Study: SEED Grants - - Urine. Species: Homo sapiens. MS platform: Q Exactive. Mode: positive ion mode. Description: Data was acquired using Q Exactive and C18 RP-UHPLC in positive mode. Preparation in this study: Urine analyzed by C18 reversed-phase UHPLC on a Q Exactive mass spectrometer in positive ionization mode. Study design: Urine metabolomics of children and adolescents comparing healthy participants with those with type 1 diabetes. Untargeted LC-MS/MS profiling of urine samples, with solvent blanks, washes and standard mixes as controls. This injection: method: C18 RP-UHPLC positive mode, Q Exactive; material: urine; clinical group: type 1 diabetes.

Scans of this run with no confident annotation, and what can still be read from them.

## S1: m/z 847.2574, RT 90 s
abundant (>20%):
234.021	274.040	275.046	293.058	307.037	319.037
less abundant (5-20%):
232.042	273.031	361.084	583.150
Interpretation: Tentatively N6-Threonylcarbamoyladenosine, CC(O)C(NC(=O)Nc1ncnc2c1ncn2C1OC(CO)C(O)C1O)C(=O)O or a related isomer (C15H20N6O8, [2M+Na]+). This ion alone may not settle the call.

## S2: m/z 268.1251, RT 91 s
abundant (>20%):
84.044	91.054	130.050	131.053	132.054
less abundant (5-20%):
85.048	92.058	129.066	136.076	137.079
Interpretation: Low-mass fragments fit 130.050 C5H8NO3+, 129.066 C5H9N2O2+, 84.044 C4H6NO+. Possible markers: 84.044 (glutamate or glutamine fragment).

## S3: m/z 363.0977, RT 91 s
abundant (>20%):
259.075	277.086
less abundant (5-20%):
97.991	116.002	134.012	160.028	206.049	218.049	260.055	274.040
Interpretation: Probably not a sample metabolite as such: calcium adduct ion, CaC14H19N4O5+.

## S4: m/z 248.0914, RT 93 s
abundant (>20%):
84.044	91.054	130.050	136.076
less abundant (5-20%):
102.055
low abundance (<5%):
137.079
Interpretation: Tentatively N-Phenylacetylglutamic acid, O=C(O)CCC(NC(=O)Cc1ccccc1)C(=O)O or a related isomer (C13H15NO5, [M+H-H2O]+). Class: Carboxylic acids and derivatives.
Peak assignments: m/z 136.076 C8H10NO+; m/z 130.050 C5H8NO3+; m/z 102.055 C4H8NO2+; m/z 91.054 C7H7+; m/z 84.044 C4H6NO+
Candidates for C13H15NO5 [M+H-H2O]+, with the chance of each: N-Phenylacetylglutamic acid, O=C(O)CCC(NC(=O)Cc1ccccc1)C(=O)O, p=0.45; none of these, p=0.55

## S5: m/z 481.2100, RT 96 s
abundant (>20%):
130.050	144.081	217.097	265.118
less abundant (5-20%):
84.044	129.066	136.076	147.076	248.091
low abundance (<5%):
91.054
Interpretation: Low-mass fragments fit 147.076 C5H11N2O3+, 144.081 C10H10N+, 136.076 C8H10NO+, 130.050 C5H8NO3+, 129.066 C5H9N2O2+, 84.044 C4H6NO+. Possible markers: 136.076 (tyrosine immonium).

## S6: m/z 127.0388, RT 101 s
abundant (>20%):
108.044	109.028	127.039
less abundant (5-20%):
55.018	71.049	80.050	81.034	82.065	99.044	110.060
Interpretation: Losses from the precursor: H2O to 109.028, CO to 99.044, CH2O2 to 81.034. Low-mass fragments fit 109.028 C6H5O2+, 99.044 C5H7O2+, 81.034 C5H5O+, 71.049 C4H7O+, 55.018 C3H3O+.

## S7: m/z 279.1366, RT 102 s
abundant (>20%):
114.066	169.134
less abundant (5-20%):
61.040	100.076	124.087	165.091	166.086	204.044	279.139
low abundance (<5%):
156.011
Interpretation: Ion formula probably C11H23N2O4S+. This ion alone may not settle the call.

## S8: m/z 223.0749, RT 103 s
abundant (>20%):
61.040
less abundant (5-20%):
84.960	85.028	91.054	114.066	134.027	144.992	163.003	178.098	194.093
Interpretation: C7H15N2O4S+; most likely C7H14N2O4S as [M+H]+. No structure assigned. This scan alone may not settle the call.
Peak assignments: m/z 134.027 C4H8NO2S+ loss of C3H7NO2; m/z 91.054 C7H7+; m/z 85.028 C4H5O2+
Candidates for C7H14N2O4S [M+H]+, with the chance of each: Cystathionine, NC(CCSCC(N)C(=O)O)C(=O)O, p=0.19; none of these, p=0.81

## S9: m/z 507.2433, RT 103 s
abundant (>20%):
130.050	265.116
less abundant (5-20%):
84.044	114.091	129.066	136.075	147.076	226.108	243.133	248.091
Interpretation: Ion formula probably C22H36N4NaO8+. This scan alone may not settle the call.
Peak assignments: m/z 265.116 C11H18N2NaO4+; m/z 248.091 C13H14NO4+; m/z 243.133 C11H19N2O4+; m/z 226.108 C11H16NO4+; m/z 147.076 C5H11N2O3+; m/z 136.075 C8H10NO+; m/z 130.050 C5H8NO3+; m/z 129.066 C5H9N2O2+; m/z 114.091 C6H12NO+; m/z 84.044 C4H6NO+

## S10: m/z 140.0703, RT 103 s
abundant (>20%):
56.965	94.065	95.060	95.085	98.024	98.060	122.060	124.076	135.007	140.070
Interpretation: The ion is C7H10NO2+.

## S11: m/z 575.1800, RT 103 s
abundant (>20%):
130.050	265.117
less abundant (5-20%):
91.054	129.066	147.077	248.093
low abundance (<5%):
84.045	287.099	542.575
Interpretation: Low-mass fragments fit 147.077 C5H11N2O3+, 130.050 C5H8NO3+, 129.066 C5H9N2O2+, 91.054 C7H7+.

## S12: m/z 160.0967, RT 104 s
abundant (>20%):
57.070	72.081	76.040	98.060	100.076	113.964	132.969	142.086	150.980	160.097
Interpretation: C7H14NO3+; most likely C7H13NO3 as [M+H]+. No structure assigned.
Peak assignments: m/z 160.097 C7H14NO3+ (precursor); m/z 142.086 C7H12NO2+ loss of H2O; m/z 100.076 C5H10NO+ loss of C2H4O2; m/z 98.060 C5H8NO+ loss of C2H6O2; m/z 76.040 C2H6NO2+ loss of C5H8O; m/z 72.081 C4H10N+ loss of C3H4O3; m/z 57.070 C4H9+
Candidates for C7H13NO3 [M+H]+, with the chance of each: Gly-C5:0, CCCCC(=O)NCC(=O)O, p=0.08; Isovalerylglycine, CC(C)CC(=O)NCC(=O)O, p=0.04; 2-methylbutyrylglycine, CCC(C)C(=O)NCC(=O)O, p=0.03; none of these, p=0.85

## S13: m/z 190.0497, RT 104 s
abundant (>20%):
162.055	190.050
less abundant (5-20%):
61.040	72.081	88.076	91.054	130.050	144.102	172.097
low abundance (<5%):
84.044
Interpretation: C10H8NO3+; most likely C10H7NO3 as [M+H]+. No structure assigned.
Peak assignments: m/z 190.050 C10H8NO3+ (precursor); m/z 162.055 C9H8NO2+ loss of CO; m/z 91.054 C7H7+ loss of C3HNO3
Candidates for C10H7NO3 [M+H]+, with the chance of each: Kynurenic acid, O=C(O)c1cc(=O)c2ccccc2[nH]1, p=0.36; 8-hydroxy-2-quinolinecarboxylic acid, O=C(O)c1ccc2cccc(O)c2n1, p=0.04; none of these, p=0.60

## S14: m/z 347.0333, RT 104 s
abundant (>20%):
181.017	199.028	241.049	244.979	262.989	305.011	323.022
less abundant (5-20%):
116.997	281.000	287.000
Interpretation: No annotation.

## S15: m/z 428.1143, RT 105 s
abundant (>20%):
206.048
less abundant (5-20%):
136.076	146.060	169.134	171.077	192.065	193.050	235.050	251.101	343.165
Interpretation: Low-mass fragments fit 171.077 C7H11N2O3+, 169.134 C9H17N2O+, 136.076 C8H10NO+.
